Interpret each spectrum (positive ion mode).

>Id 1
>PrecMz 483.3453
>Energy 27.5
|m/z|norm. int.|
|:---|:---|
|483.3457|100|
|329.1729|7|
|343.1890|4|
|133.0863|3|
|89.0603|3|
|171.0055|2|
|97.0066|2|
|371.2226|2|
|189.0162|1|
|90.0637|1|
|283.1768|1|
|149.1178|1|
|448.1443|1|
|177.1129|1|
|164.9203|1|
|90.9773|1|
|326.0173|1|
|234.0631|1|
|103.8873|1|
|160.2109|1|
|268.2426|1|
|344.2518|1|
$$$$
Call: Tentatively 1-O-decyl 2-O-(9-methyldecyl) benzene-1,2-dicarboxylate, CCCCCCCCCCOC(=O)c1ccccc1C(=O)OCCCCCCCCC(C)C or a related isomer (C29H48O4, [M+Na]+). Likely class: Benzene and substituted derivatives. Retention time: 7.7 min.
Ranked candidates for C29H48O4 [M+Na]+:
- 1-O-decyl 2-O-undecyl benzene-1,2-dicarboxylate, CCCCCCCCCCCOC(=O)c1ccccc1C(=O)OCCCCCCCCCC, p=30%
- 1-O-decyl 2-O-(9-methyldecyl) benzene-1,2-dicarboxylate, CCCCCCCCCCOC(=O)c1ccccc1C(=O)OCCCCCCCCC(C)C, p=17%
- 2-O-(8-methylnonyl) 1-O-undecyl benzene-1,2-dicarboxylate, CCCCCCCCCCCOC(=O)c1ccccc1C(=O)OCCCCCCCC(C)C, p=10%
- CC(C)CCCCCCCCOC(=O)c1ccccc1C(=O)OCCCCCCCC(C)C, p=8%
- not listed, p=35%
Annotated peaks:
- 149.1178 C7H17O3+
- 189.0162 C8H6NaO4+
- 329.1729 C18H26NaO4+ (loss of C11H22)
- 343.1890 C19H28NaO4+ (loss of C10H20)
- 483.3457 C29H48NaO4+ precursor

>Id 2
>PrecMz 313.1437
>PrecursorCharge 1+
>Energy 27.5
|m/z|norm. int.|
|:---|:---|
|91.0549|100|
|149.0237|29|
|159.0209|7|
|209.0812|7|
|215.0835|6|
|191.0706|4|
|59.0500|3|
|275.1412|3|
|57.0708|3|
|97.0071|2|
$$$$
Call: [M+H]+ of C19H20O4; probably Benzyl butyl phthalate, CCCCOC(=O)c1ccccc1C(=O)OCc1ccccc1 or a near isomer. Likely class: Benzene and substituted derivatives. Retention time: 7.7 min.
Ranked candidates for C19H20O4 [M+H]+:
- Benzyl butyl phthalate, CCCCOC(=O)c1ccccc1C(=O)OCc1ccccc1, p=83%
- not listed, p=17%
Annotated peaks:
- 91.0549 C7H7+
- 149.0237 C8H5O3+ (loss of C11H16O)
- 209.0812 C11H13O4+ (loss of C8H8)

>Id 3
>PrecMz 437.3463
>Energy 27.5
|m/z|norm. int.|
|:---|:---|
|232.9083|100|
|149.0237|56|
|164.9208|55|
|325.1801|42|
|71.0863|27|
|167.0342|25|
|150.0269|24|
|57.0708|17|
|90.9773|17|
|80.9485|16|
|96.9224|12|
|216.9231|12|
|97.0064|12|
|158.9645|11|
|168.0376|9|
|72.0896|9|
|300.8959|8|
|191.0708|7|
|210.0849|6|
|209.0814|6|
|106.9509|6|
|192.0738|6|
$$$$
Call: Composition C26H46NO4+; not identified further. What was isolated is the M+1 isotope of that ion. Retention time: 7.7 min.

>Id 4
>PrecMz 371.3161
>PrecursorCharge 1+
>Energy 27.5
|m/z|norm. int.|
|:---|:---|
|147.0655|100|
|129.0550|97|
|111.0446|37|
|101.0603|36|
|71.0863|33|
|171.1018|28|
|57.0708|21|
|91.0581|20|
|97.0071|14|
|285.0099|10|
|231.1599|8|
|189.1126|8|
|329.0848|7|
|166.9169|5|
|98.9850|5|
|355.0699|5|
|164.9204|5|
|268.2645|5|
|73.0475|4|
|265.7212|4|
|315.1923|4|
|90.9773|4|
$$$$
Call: [M+H]+ of C22H42O4, probably Di(2-ethylhexyl) adipate, CCCCC(CC)COC(=O)CCCCC(=O)OCC(CC)CCCC. Likely class: Fatty Acyls. Retention time: 7.7 min.
Ranked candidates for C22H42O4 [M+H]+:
- Di(2-ethylhexyl) adipate, CCCCC(CC)COC(=O)CCCCC(=O)OCC(CC)CCCC, p=86%
- not listed, p=14%
Annotated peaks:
- 57.0708 C4H9+ from *CCCC
- 71.0863 C5H11+
- 101.0603 C5H9O2+
- 111.0446 C6H7O2+
- 129.0550 C6H9O3+
- 147.0655 C6H11O4+
- 171.1018 C9H15O3+
- 189.1126 C9H17O4+ (loss of C13H26)
- 231.1599 C12H23O4+ (loss of C10H20)

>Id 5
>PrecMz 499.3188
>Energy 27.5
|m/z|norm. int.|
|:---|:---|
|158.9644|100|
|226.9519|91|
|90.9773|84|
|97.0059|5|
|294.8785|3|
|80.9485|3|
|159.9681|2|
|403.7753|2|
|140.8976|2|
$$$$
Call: Ion formula probably C29H48KO4+. This ion alone may not settle the call. Some main peaks are unassigned, so the spectrum may be mixed. The spectrum may be mixed. Retention time: 7.8 min.

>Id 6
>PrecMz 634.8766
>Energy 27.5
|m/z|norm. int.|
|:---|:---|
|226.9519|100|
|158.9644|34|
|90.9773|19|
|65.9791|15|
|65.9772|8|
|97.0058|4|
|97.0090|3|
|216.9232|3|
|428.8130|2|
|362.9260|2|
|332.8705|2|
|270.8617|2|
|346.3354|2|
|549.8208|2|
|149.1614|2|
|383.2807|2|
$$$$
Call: Reads as inorganic or metal-containing ion. Retention time: 7.8 min.

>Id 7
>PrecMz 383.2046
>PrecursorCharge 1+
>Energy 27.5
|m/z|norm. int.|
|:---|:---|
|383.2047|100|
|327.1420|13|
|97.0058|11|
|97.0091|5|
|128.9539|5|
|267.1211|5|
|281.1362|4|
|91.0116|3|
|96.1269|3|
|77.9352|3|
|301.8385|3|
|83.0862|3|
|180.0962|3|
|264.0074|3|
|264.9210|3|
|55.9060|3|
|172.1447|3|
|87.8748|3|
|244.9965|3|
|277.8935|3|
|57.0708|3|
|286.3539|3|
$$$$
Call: [M+Na]+ of C18H32O7, probably Tributyl citrate, CCCCOC(=O)CC(O)(CC(=O)OCCCC)C(=O)OCCCC. Retention time: 7.8 min.

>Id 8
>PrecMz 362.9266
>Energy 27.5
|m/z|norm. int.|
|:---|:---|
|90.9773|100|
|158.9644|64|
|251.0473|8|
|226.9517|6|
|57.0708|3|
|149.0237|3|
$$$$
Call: Probably not a sample metabolite as such: salt cluster ion, C5H5O10Na6+. Retention time: 7.8 min.

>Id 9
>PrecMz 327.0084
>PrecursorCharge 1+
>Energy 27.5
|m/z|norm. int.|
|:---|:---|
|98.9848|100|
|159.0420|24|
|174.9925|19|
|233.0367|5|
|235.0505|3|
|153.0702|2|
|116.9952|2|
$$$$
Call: Ion formula probably C9H19Cl3O4P+. Retention time: 7.8 min.

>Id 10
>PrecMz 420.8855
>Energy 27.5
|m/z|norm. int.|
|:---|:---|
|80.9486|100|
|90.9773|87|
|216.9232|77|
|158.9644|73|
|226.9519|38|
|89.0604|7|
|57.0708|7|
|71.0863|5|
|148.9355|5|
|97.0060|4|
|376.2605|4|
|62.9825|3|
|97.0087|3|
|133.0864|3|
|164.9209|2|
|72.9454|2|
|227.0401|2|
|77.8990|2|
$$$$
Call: Reads as inorganic or metal-containing ion. Retention time: 7.8 min.

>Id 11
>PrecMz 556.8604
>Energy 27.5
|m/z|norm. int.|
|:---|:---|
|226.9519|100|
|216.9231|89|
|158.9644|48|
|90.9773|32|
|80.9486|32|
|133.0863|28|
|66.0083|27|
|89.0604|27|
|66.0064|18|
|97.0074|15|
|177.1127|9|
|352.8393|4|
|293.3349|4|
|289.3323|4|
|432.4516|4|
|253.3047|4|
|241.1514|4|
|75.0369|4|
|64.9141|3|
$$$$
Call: Reads as inorganic or metal-containing ion. Retention time: 7.8 min.

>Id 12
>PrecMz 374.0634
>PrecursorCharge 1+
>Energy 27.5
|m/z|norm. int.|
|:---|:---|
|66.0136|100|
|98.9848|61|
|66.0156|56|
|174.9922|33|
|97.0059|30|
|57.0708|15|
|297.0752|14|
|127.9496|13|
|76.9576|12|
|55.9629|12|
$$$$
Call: Reads as inorganic or metal-containing ion. This scan alone may not settle the call. Retention time: 7.8 min.

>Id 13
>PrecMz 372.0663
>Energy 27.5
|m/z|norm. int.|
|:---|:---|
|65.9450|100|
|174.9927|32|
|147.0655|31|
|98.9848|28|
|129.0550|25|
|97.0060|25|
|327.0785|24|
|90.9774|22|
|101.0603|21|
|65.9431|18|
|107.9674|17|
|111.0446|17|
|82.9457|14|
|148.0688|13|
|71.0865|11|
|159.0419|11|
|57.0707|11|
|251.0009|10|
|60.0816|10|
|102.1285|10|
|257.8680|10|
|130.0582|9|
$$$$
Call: Low-mass fragments fit 147.0655 C6H11O4+, 129.0550 C6H9O3+, 111.0446 C6H7O2+, 101.0603 C5H9O2+. Formula: undetermined. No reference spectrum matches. The spectrum may be mixed. Retention time: 7.8 min.

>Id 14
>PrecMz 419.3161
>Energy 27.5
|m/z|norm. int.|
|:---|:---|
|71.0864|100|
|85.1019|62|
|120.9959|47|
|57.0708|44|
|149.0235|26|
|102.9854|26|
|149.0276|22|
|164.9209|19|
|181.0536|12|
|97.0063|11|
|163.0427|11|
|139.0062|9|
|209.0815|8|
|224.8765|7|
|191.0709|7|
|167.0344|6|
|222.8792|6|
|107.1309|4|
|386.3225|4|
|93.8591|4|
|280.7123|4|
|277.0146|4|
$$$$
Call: Tentatively Diisononyl phthalate, CC(C)CCCCCCOC(=O)c1ccccc1C(=O)OCCCCCCC(C)C or a related isomer (C26H42O4, [M+H]+). Likely class: Benzene and substituted derivatives. This scan alone may not settle the call. Retention time: 7.8 min.
Ranked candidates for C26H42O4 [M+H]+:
- Diisononyl phthalate, CC(C)CCCCCCOC(=O)c1ccccc1C(=O)OCCCCCCC(C)C, p=52%
- 2-O-pentadecyl 1-O-propyl benzene-1,2-dicarboxylate, CCCCCCCCCCCCCCCOC(=O)c1ccccc1C(=O)OCCC, p=7%
- Bis(3,5,5-trimethylhexyl) phthalate, CC(CCOC(=O)c1ccccc1C(=O)OCCC(C)CC(C)(C)C)CC(C)(C)C, p=4%
- Dinonyl phthalate, CCCCCCCCCOC(=O)c1ccccc1C(=O)OCCCCCCCCC, p=3%
- not listed, p=34%
Annotated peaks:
- 57.0708 C4H9+
- 71.0864 C5H11+
- 85.1019 C6H13+
- 149.0235 C8H5O3+
- 167.0344 C8H7O4+
- 191.0709 C11H11O3+
- 209.0815 C11H13O4+

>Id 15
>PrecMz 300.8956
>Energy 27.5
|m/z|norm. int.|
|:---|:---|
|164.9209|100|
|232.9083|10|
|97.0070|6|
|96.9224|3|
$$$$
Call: Reads as inorganic or metal-containing ion. The spectrum may be mixed. Retention time: 7.8 min.

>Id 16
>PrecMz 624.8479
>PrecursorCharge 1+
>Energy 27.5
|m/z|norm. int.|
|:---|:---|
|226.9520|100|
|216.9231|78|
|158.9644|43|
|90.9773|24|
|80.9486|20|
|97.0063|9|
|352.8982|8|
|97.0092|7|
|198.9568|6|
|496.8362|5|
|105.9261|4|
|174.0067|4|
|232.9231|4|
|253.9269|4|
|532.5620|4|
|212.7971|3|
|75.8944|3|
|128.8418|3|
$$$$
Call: Reads as inorganic or metal-containing ion. Retention time: 7.8 min.

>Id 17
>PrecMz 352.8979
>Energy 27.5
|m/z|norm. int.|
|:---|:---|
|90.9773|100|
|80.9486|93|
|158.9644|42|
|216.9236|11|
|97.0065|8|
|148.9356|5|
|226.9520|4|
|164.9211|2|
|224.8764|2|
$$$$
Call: Reads as inorganic or metal-containing ion. Retention time: 7.8 min.

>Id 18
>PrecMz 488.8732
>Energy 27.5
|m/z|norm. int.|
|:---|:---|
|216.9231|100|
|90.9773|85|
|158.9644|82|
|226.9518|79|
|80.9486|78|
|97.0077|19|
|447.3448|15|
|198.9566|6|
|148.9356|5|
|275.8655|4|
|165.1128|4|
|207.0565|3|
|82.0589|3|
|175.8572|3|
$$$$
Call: Reads as inorganic or metal-containing ion. Retention time: 7.8 min.

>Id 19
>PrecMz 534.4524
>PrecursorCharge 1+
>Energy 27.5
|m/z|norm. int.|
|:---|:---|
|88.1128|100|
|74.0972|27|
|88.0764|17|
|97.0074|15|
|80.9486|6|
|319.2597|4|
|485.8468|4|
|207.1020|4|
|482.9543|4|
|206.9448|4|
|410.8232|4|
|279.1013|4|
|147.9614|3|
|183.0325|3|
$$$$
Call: Ion formula probably C33H60NO4+. Retention time: 7.8 min.
Annotated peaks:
- 207.1020 C12H15O3+

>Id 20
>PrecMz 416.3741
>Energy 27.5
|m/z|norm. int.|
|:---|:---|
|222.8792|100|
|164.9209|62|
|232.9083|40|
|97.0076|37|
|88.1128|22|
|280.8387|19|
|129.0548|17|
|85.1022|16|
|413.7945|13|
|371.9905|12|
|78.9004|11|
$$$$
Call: Ion formula probably C24H50NO4+. This scan alone may not settle the call. Some main peaks are unassigned, so the spectrum may be mixed. Retention time: 7.8 min.

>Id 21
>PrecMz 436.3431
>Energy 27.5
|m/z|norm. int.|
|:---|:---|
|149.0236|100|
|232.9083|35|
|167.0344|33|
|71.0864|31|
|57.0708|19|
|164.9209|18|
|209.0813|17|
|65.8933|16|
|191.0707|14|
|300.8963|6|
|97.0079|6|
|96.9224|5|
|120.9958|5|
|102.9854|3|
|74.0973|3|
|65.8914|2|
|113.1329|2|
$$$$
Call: Tentatively Diisononyl phthalate, CC(C)CCCCCCOC(=O)c1ccccc1C(=O)OCCCCCCC(C)C or a related isomer (C26H42O4, [M+NH4]+). Likely class: Benzene and substituted derivatives. Retention time: 7.9 min.
Ranked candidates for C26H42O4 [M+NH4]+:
- Diisononyl phthalate, CC(C)CCCCCCOC(=O)c1ccccc1C(=O)OCCCCCCC(C)C, p=27%
- 3-O-pentadecyl 1-O-propyl benzene-1,3-dicarboxylate, CCCCCCCCCCCCCCCOC(=O)c1cccc(C(=O)OCCC)c1, p=3%
- Dinonyl phthalate, CCCCCCCCCOC(=O)c1ccccc1C(=O)OCCCCCCCCC, p=3%
- Octyl decyl phthalate, CCCCCCCCCCOC(=O)c1ccccc1C(=O)OCCCCCCCC, p=3%
- not listed, p=64%
Annotated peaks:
- 57.0708 C4H9+
- 71.0864 C5H11+
- 149.0236 C8H5O3+
- 167.0344 C8H7O4+
- 191.0707 C11H11O3+
- 209.0813 C11H13O4+

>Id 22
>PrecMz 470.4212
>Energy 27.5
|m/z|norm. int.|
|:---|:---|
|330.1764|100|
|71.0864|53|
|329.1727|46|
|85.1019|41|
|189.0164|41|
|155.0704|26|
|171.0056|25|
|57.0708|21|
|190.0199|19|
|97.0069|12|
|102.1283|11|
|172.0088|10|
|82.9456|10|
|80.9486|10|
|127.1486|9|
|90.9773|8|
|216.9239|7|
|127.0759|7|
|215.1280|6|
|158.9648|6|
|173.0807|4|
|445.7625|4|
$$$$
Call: Ion formula probably C28H56NO4+. This scan alone may not settle the call. The spectrum may be mixed. Retention time: 7.9 min.

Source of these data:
Organism or sample type: Homo sapiens
Acquired on: Thermo Q Exactive Orbitrap
Study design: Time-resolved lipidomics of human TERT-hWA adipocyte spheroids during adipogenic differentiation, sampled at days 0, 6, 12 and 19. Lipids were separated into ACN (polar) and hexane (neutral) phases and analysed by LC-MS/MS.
Run details: time: day 0; extract: hexane phase; material: Adipocyte spheroids; method: hexane phase; reversed phase C18; positive mode; treatment: adipogenic differentiation cocktail; strain: TERT-hWA
Study: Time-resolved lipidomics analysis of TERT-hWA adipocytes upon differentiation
